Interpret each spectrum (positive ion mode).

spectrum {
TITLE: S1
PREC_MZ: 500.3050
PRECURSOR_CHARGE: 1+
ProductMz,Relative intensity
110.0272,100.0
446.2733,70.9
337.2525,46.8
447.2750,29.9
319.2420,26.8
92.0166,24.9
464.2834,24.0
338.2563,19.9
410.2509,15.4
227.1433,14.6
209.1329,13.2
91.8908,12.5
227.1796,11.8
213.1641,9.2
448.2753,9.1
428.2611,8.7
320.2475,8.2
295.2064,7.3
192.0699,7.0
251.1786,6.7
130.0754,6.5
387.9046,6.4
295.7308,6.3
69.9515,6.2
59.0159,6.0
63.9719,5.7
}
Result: Tentatively CC(CCC(=O)NCCS(=O)O)C1CCC2C3C(O)CC4CC(O)CCC4(C)C3CC(O)C12C (C26H45NO6S, [M+H]+). Class: Steroids and steroid derivatives. (p = 0.68). tR 4.6 min.
Assigned peaks: 92.0166 C2H6NOS+ | 110.0272 C2H8NO2S+ | 192.0699 C7H14NO3S+ | 209.1329 C16H17+ | 213.1641 C16H21+ | 227.1433 C16H19O+ | 227.1796 C17H23+ | 319.2420 C24H31+ loss of C2H15NO6S | 337.2525 C24H33O+ loss of C2H13NO5S | 410.2509 C26H36NOS+ loss of H10O5 | 428.2611 C26H38NO2S+ loss of H8O4 | 446.2733 C26H40NO3S+ loss of 3 H2O | 464.2834 C26H42NO4S+ loss of 2 H2O
Chance of each structure for C26H45NO6S [M+H]+: CC(CCC(=O)NCCS(=O)O)C1CCC2C3C(O)CC4CC(O)CCC4(C)C3CC(O)C12C (0.68) | something else (0.32)

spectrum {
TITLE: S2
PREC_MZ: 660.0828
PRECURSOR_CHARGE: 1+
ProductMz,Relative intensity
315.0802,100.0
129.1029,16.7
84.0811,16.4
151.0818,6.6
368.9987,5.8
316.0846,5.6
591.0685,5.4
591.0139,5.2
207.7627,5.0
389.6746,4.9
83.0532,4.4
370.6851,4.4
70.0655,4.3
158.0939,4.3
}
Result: By mass alone: 129.1029 C6H13N2O+, 84.0811 C5H10N+. Formula: undetermined. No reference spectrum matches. tR 3.0 min.

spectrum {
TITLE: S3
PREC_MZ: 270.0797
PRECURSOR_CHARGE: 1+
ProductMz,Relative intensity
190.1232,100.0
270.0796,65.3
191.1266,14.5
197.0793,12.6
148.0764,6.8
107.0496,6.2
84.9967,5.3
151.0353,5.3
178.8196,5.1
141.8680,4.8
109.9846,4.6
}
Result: Mass differences fit SO3 to 190.1232. By mass alone: 107.0496 C7H7O+. Tentative formulas, best first: C12H16NO4S+ 0.46. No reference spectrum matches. tR 3.5 min.

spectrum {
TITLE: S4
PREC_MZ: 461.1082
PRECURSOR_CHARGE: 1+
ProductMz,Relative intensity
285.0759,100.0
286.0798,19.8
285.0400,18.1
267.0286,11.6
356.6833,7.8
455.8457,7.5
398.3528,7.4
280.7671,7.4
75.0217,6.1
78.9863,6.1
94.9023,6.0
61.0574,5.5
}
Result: Ion C22H21O11+, likely [M+H]+ of C22H20O11; structure open. Class: Flavonoids. (p = 0.85). tR 3.5 min.
Assigned peaks: 285.0400 C15H9O6+ loss of C7H12O5 | 285.0759 C16H13O5+ loss of C6H8O6
Chance of each structure for C22H20O11 [M+H]+: Oroxyloside, COc1c(OC2OC(C(=O)O)C(O)C(O)C2O)cc2oc(-c3ccccc3)cc(=O)c2c1O (0.18) | COc1cc(OC2OC(C(=O)O)C(O)C(O)C2O)c2c(=O)c(-c3ccc(O)cc3)coc2c1 (0.03) | Acacetin 7-O-glucuronide, COc1ccc(-c2cc(=O)c3c(O)cc(OC4OC(C(=O)O)C(O)C(O)C4O)cc3o2)cc1 (0.03) | something else (0.76)

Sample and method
Organism or sample type: Rattus norvegicus
Acquired on: Q Exactive
Sex: female
Dataset: Nicotine Feeding Response Metabolomics
Repository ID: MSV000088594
